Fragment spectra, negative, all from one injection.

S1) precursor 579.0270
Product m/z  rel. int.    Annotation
159.994      46           CH8NO4P2-
260.989      42
270.012      42           C9H6N2O8-•
281.015      41
308.997      91
337.007      100          C9H10N2O10P-
372.992      59
374.974      44
414.961      88           C14H9O11P2-
420.989      54
Annotation?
Best ion formula, uncertain: C15H21N2O18P2-. Observed at 0.3 min. CE 40.
Ranked candidates for C15H22N2O18P2 [M-H]-: Uridine 5'-diphosphoglucuronic acid, O=C(O)C1OC(OP(=O)(O)OP(=O)(O)OCC2OC(n3ccc(=O)[nH]c3=O)C(O)C2O)C(O)C(O)C1O: 24% | other: 76%

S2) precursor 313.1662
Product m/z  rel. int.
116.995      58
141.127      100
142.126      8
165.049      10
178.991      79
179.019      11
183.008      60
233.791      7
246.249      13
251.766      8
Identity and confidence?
Best ion formula, uncertain: C16H25O6-. Some main peaks are unassigned, so the spectrum may be mixed. The spectrum may be mixed. Observed at 1.3 min. CE 40.

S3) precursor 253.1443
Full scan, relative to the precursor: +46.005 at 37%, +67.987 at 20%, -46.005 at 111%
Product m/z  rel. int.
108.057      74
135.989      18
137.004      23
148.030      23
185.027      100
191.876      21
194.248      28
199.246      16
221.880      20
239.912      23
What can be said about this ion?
Best ion formula, uncertain: C14H21O4-. Some main peaks are unassigned, so the spectrum may be mixed. Observed at 1.4 min. CE 40.

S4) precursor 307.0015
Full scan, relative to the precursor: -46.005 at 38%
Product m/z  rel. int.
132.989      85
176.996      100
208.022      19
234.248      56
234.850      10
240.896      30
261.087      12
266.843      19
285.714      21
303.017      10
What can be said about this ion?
Best ion formula, uncertain: C14H8ClO6-. This scan alone may not settle the call. Some main peaks are unassigned, so the spectrum may be mixed. Observed at 2.9 min. CE 40.

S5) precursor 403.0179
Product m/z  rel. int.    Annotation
116.994      75           C2HN2O4-
143.065      100
149.141      9
190.991      48
192.994      73
227.744      9
283.003      17
335.803      12
344.007      24
388.923      10
Which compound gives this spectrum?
Best ion formula, uncertain: C16H11N4O5S2-. Observed at 3.2 min. CE 40.

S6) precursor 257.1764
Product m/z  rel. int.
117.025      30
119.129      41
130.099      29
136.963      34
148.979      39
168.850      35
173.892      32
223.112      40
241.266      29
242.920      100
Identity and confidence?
The ion is C14H25O4-. This scan alone may not settle the call. Some main peaks are unassigned, so the spectrum may be mixed. The spectrum may be mixed. Observed at 3.6 min. CE 40.

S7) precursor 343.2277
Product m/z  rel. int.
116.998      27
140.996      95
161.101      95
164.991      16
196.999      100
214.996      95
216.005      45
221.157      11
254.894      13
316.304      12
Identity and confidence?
Best ion formula, uncertain: C22H31O3-. This scan alone may not settle the call. Some main peaks are unassigned, so the spectrum may be mixed. The spectrum may be mixed. Observed at 3.7 min. CE 40.

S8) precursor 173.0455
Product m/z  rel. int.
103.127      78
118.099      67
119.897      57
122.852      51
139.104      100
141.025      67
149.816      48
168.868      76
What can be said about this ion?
Best ion formula, uncertain: C7H9O5-. Some main peaks are unassigned, so the spectrum may be mixed. Observed at 4.1 min. CE 40.

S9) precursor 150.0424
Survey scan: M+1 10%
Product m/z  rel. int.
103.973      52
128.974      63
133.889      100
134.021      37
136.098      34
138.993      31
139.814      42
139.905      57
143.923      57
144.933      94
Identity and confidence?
Likely formula C5H5N5O ([M-H]-, ion C5H4N5O-). Some main peaks are unassigned, so the spectrum may be mixed. Observed at 4.2 min. CE 40.

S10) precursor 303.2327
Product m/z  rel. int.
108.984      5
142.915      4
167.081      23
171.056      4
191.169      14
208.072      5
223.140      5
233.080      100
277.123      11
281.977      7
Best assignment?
Best ion formula, uncertain: C20H31O2-. Some main peaks are unassigned, so the spectrum may be mixed. The spectrum may be mixed. Observed at 4.3 min. CE 40.

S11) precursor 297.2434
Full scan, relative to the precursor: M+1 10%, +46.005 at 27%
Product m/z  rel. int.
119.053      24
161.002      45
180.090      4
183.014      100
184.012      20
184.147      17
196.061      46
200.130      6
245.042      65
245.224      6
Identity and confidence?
Best ion formula, uncertain: C18H33O3-. Some main peaks are unassigned, so the spectrum may be mixed. Observed at 4.4 min. CE 40.

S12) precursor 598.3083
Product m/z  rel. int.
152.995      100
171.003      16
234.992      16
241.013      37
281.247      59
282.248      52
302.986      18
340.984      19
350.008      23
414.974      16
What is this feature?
A weak lead: LPI 18:1, C27H51O12P, [M-H]-. What was isolated is the M+1 isotope of that ion. Observed at 4.6 min. CE 40.

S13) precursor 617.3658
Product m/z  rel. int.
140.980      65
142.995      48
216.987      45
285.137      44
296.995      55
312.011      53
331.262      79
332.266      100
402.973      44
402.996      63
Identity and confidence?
Best ion formula, uncertain: C31H55NO9P-. What was isolated is the M+1 isotope of that ion. Observed at 5.0 min. CE 40.

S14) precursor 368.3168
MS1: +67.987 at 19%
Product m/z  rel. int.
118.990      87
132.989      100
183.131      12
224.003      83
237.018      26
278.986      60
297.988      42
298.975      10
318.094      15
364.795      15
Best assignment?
Best ion formula, uncertain: C22H42NO3-. This scan alone may not settle the call. Some main peaks are unassigned, so the spectrum may be mixed. Observed at 5.0 min. CE 40.

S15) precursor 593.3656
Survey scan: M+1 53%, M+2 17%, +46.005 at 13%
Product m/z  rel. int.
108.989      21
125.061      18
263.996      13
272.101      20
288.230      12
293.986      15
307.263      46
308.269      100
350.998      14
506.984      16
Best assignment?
Best ion formula, uncertain: C29H55NO9P-. What was isolated is the M+1 isotope of that ion. Observed at 5.4 min. CE 40.

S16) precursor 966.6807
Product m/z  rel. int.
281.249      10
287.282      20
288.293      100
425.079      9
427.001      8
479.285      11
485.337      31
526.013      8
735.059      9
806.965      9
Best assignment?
Best ion formula, uncertain: C54H97NO11P-. The spectrum may be mixed. Observed at 5.4 min. CE 40.

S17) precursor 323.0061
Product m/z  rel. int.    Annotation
104.994      69
128.992      100          C4H2FN2S-
154.990      38           C7H4ClO2-
207.009      40           C10H6ClNO2-•
239.896      12
243.127      10
250.248      10
263.003      44           C12H5ClFN2O2- (loss of C2H4S)
312.893      15
315.347      11
Best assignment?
Best ion formula, uncertain: C14H9ClFN2O2S-. Observed at 5.6 min. CE 40.

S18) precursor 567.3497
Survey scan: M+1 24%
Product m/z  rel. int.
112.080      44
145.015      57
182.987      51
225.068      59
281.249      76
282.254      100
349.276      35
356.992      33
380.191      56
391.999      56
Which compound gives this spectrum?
The ion is C27H53NO9P-. What was isolated is the M+1 isotope of that ion. Observed at 5.6 min. CE 40.

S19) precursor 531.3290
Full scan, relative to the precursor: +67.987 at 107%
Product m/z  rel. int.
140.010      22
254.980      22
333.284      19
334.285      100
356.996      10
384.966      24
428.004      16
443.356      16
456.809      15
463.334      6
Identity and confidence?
Best ion formula, uncertain: C27H49NO7P-. What was isolated is the M+1 isotope of that ion. Observed at 5.9 min. CE 40.

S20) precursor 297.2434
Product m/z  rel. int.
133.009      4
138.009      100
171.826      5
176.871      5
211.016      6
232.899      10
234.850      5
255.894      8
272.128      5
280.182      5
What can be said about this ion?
Best ion formula, uncertain: C18H33O3-. Some main peaks are unassigned, so the spectrum may be mixed. The spectrum may be mixed. Observed at 6.3 min. CE 40.

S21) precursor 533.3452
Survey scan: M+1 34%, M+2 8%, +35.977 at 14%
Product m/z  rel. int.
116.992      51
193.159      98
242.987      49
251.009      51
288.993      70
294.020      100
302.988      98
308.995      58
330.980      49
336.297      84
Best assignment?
Best ion formula, uncertain: C27H51NO7P-. What was isolated is the M+1 isotope of that ion. Observed at 6.8 min. CE 40.

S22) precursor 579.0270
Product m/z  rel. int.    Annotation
121.008      52
125.057      71           C2H9N2O4-
130.993      71
136.035      48
290.987      75
291.006      91           C13H8O6P-
314.997      100
354.980      75           C8H8N2O12P-
418.966      55           C13H8O14P-
479.444      80
Which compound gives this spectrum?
Best ion formula, uncertain: C15H21N2O18P2-. Observed at 6.9 min. CE 40.
Ranked candidates for C15H22N2O18P2 [M-H]-: Uridine 5'-diphosphoglucuronic acid, O=C(O)C1OC(OP(=O)(O)OP(=O)(O)OCC2OC(n3ccc(=O)[nH]c3=O)C(O)C2O)C(O)C(O)C1O: 24% | other: 76%

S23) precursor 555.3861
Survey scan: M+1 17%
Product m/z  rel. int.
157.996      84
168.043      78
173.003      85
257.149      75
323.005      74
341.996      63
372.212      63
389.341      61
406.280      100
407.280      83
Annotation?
The ion is C27H57NO8P-. What was isolated is the M+1 isotope of that ion. Observed at 7.2 min. CE 40.

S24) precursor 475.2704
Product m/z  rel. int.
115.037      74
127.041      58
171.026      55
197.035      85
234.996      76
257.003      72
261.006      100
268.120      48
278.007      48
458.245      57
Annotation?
Best ion formula, uncertain: C27H39O7-. This scan alone may not settle the call. Some main peaks are unassigned, so the spectrum may be mixed. Observed at 7.6 min. CE 40.

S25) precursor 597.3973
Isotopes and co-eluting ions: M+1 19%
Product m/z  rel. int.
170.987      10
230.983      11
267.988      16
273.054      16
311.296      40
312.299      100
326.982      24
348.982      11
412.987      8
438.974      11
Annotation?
Best ion formula, uncertain: C29H59NO9P-. What was isolated is the M+1 isotope of that ion. Observed at 7.7 min. CE 40.

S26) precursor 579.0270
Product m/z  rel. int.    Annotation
120.989      51
189.997      37
192.971      26
243.009      45           C8H9N2O3P2-
288.991      74
345.996      34           C11H9NO10P-
349.005      29           C3H15N2O13P2-
354.981      100          C8H8N2O12P-
374.983      27
519.481      35
Best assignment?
Best ion formula, uncertain: C15H21N2O18P2-. The spectrum may be mixed. Observed at 7.8 min. CE 40.

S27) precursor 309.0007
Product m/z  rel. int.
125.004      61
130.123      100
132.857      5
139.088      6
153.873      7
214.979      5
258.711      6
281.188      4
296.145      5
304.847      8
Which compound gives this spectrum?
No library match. Formula: undetermined. The spectrum may be mixed. Observed at 9.3 min. CE 40.

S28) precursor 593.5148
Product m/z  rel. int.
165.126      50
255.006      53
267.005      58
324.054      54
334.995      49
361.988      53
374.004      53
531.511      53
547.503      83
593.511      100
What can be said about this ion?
Best ion formula, uncertain: C37H69O5-. Some main peaks are unassigned, so the spectrum may be mixed. The spectrum may be mixed. Observed at 9.6 min. CE 40.

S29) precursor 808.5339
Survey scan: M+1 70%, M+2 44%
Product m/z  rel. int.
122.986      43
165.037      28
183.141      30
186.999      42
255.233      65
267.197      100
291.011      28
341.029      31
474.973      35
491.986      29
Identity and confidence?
Best ion formula, uncertain: C41H79NO12P-. Observed at 9.8 min. CE 40.

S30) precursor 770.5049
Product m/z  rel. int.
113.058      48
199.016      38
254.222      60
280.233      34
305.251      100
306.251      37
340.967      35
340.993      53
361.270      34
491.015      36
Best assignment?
Best ion formula, uncertain: C42H74O10P-. What was isolated is the M+1 isotope of that ion. The spectrum may be mixed. Observed at 10.5 min. CE 40.

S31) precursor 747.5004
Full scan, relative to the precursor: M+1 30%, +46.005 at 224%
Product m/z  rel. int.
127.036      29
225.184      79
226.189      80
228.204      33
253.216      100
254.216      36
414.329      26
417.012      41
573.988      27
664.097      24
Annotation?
Best ion formula, uncertain: C39H73NO10P-. What was isolated is the M+1 isotope of that ion. Observed at 10.6 min. CE 40.

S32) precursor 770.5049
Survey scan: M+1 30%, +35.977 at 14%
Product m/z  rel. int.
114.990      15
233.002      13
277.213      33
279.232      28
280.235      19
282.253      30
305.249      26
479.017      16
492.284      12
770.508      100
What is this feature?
Best ion formula, uncertain: C42H74O10P-. What was isolated is the M+1 isotope of that ion. Observed at 10.9 min. CE 20.

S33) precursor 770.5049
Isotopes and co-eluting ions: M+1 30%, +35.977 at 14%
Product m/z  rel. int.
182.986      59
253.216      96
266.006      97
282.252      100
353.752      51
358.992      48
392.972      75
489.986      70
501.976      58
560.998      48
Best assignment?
Best ion formula, uncertain: C42H74O10P-. What was isolated is the M+1 isotope of that ion. Observed at 10.9 min. CE 40.

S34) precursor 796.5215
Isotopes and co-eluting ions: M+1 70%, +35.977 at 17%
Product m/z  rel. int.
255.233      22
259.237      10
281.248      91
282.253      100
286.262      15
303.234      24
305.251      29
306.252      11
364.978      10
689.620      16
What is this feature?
The ion is C44H76O10P-. What was isolated is the M+1 isotope of that ion. Observed at 11.2 min. CE 40.

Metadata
Instrument: Agilent 6560 Ion Mobility
This injection: method: negative mode, DDA, reversed phase lipidomics; run type: pooled QC; chromatography: Reversed phase; Thermo Hypersil GOLD aQ (100 x 2.1mm,1.9um); material: Kidney
Dataset: Hypertonic stress promotes intracellular lipid accumulation via glutamine anaplerosis
